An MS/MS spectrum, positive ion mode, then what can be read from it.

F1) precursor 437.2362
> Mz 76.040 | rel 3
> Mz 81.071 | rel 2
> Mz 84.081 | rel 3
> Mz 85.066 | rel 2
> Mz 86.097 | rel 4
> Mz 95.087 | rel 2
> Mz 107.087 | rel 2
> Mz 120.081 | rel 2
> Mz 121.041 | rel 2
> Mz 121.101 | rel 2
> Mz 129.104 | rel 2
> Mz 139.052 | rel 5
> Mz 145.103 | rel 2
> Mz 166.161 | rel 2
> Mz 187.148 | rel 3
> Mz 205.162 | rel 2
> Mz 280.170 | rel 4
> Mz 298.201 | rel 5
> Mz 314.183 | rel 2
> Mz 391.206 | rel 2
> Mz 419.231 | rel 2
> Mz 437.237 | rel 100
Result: Small ions: 121.101 C9H13+, 120.081 C8H10N+, 86.097 C5H12N+, 84.081 C5H10N+, 76.040 C2H6NO2+. Eluted at 2.2 min.

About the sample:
Listed for the study as a whole: Homo sapiens, environmental samples
MS platform: Orbitrap (Q-Exactive)
Preparation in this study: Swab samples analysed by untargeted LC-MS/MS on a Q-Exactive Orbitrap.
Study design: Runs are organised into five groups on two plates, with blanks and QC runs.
Material: swab
Repository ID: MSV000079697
